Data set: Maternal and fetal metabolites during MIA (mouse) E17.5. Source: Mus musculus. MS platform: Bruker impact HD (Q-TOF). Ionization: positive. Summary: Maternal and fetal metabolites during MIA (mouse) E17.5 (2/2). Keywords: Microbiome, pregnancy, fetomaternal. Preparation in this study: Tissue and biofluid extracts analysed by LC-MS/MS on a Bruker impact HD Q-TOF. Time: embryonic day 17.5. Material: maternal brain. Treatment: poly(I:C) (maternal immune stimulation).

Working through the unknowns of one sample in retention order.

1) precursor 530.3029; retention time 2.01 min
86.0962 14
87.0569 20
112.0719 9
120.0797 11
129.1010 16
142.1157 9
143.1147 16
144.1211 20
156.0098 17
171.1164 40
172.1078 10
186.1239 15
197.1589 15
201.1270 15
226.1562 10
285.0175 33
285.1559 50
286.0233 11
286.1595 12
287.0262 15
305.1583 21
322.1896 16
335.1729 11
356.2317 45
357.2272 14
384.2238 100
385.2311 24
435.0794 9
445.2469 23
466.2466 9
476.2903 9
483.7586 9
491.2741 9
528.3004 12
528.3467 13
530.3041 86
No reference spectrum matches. Formula: undetermined. Small ions: 172.1078 C7H14N3O2+, 86.0962 C5H12N+.

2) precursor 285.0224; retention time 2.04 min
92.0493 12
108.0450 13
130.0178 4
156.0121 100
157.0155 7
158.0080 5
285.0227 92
[M+H]+ of C10H9ClN4O2S; best candidate, uncertain: Sulfachloropyridazine, Nc1ccc(S(=O)(=O)Nc2ccc(Cl)nn2)cc1. (p = 0.59).
Chance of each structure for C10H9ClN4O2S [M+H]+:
  59% Sulfachloropyridazine, Nc1ccc(S(=O)(=O)Nc2ccc(Cl)nn2)cc1
  4% Sulfaclozine, Nc1ccc(S(=O)(=O)Nc2cncc(Cl)n2)cc1
  37% other
Annotated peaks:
  285.0227 C10H10ClN4O2S+ precursor
  156.0121 C6H6NO2S+
  130.0178 C4H5ClN3+
  108.0450 C6H6NO+
  92.0493 C6H6N+

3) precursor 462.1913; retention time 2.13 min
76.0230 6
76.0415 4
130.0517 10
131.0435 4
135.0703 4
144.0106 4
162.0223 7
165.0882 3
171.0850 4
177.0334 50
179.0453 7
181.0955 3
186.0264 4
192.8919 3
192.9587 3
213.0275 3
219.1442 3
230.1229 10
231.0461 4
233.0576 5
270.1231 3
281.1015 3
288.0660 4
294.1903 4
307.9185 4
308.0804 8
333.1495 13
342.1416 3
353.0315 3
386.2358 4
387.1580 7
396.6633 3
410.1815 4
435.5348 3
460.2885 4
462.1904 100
Likely formula C19H31N3O8S ([M+H]+, ion C19H32N3O8S+). This scan alone may not settle the call. (p = 0.79).
Annotated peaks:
  462.1904 C19H32N3O8S+ precursor
  387.1580 C17H27N2O6S+ loss of C2H5NO2
  333.1495 C14H25N2O5S+
  308.0804 C11H18NO7S+
  288.0660 C10H14N3O5S+
  233.0576 C11H9N2O4+
  230.1229 C11H20NO2S+
  179.0453 C8H7N2O3+
  171.0850 C9H15OS+
  165.0882 C5H13N2O4+
  162.0223 C5H8NO3S+

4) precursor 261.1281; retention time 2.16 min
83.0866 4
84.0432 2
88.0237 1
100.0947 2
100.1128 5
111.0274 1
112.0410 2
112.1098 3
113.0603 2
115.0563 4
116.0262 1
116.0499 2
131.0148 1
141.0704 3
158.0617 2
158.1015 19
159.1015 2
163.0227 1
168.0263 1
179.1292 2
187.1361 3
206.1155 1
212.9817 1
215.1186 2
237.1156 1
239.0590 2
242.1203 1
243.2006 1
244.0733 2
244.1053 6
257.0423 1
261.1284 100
Tentative composition C11H21N2O3S+. This scan alone may not settle the call.

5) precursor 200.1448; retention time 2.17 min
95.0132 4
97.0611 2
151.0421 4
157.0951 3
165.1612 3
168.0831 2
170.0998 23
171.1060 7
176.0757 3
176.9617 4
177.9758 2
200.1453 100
Tentative composition C14H18N+. This spectrum alone may not be enough to confirm it.

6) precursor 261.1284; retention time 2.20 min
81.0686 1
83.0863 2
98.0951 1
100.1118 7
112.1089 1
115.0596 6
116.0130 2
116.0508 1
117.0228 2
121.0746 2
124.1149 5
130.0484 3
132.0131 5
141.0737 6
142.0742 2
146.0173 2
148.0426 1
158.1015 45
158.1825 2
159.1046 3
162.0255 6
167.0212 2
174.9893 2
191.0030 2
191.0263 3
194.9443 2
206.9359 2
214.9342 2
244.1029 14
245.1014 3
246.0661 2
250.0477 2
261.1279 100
Tentative composition C11H21N2O3S+.

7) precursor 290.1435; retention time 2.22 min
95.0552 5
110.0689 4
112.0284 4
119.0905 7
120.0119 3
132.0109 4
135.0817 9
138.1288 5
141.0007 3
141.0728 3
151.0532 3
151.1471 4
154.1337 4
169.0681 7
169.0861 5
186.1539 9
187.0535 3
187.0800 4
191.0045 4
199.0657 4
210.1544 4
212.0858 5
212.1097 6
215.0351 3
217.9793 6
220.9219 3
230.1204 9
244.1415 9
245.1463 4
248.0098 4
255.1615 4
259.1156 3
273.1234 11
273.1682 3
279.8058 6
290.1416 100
Tentative composition C13H24NO4S+. This scan alone may not settle the call.

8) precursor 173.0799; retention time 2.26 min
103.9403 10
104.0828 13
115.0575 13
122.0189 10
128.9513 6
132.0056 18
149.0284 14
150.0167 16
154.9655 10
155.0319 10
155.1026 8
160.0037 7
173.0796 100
Tentative composition C6H14NaO4+. This spectrum alone may not be enough to confirm it.

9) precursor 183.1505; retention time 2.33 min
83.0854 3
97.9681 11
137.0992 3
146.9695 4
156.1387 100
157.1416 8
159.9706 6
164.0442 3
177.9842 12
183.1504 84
Likely formula C10H18N2O ([M+H]+, ion C10H19N2O+). This scan alone may not settle the call. (p = 0.81).
Annotated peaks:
  183.1504 C10H19N2O+ precursor
  156.1387 C9H18NO+ loss of HCN

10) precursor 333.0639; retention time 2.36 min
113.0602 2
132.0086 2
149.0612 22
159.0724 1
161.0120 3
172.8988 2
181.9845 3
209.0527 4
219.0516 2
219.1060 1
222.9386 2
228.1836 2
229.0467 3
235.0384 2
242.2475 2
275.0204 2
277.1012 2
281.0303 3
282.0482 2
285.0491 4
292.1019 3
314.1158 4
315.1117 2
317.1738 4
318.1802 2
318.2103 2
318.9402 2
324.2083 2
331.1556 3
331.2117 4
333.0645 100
[M+Na]+ of C12H14N4O4S, probably Sulfadimethoxine, COc1cc(NS(=O)(=O)c2ccc(N)cc2)nc(OC)n1. Class: Benzene and substituted derivatives. This ion alone may not settle the call. (p = 0.74).
Annotated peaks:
  333.0645 C12H14N4NaO4S+ precursor
  281.0303 C8H10N4NaO4S+ loss of C4H4
  275.0204 C9H8N4NaO3S+ loss of C3H6O
  209.0527 C7H10N2NaO4+
  113.0602 C6H9O2+

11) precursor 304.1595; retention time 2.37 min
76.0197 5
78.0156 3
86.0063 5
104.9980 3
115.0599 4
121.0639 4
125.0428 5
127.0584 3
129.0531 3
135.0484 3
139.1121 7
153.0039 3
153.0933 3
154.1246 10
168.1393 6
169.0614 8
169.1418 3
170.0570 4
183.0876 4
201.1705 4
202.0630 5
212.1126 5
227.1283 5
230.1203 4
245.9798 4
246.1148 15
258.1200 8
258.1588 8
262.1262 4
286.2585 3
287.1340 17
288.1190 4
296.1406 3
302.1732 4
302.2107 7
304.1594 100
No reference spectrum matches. Formula: undetermined. Mass differences fit NH3 to 287.1340. Small ions: 168.1393 C10H18NO+.

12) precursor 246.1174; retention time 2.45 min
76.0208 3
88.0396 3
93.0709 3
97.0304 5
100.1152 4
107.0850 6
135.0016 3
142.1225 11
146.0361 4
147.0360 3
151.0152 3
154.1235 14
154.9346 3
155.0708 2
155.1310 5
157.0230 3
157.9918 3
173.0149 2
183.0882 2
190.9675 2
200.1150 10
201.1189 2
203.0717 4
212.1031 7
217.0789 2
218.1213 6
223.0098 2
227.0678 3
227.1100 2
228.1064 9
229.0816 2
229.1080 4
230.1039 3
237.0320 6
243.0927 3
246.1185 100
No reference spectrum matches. Formula: undetermined. Mass differences fit H2O to 228.1064. Small ions: 154.1235 C9H16NO+, 93.0709 C7H9+, 88.0396 C3H6NO2+.

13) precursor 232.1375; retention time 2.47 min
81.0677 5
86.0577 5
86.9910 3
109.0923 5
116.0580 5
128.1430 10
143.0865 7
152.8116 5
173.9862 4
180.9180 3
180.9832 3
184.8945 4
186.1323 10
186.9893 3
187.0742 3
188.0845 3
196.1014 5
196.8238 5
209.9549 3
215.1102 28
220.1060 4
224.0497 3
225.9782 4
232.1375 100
Tentative composition C11H22NO2S+. This spectrum alone may not be enough to confirm it.

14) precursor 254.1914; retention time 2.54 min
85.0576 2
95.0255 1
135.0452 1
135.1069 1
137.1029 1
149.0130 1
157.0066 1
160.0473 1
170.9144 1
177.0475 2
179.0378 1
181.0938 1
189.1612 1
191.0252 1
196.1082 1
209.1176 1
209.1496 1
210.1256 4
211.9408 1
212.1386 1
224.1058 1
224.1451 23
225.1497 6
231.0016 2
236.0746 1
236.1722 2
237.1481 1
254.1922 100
Tentative composition C18H24N+. This scan alone may not settle the call. (p = 0.70).
Annotated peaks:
  254.1922 C18H24N+ precursor
  224.1451 C16H18N+ loss of C2H6

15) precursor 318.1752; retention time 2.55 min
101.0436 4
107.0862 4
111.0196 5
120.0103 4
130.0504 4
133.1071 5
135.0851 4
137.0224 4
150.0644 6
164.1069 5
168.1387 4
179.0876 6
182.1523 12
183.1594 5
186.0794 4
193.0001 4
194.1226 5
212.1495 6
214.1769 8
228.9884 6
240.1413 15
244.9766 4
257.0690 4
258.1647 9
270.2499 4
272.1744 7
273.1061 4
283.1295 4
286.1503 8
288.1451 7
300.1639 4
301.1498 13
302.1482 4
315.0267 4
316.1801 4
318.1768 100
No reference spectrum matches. Formula: undetermined. Mass differences fit NH3 to 301.1498, H2O to 300.1639, CH4O to 286.1503. Small ions: 130.0504 C5H8NO3+, 107.0862 C8H11+.

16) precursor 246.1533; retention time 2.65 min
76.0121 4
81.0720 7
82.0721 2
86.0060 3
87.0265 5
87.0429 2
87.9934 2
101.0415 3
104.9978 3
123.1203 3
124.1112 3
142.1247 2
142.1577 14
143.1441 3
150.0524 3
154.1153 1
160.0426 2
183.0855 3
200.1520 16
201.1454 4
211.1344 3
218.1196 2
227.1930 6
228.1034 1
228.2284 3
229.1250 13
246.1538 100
Tentative composition C12H24NO2S+. This scan alone may not settle the call.
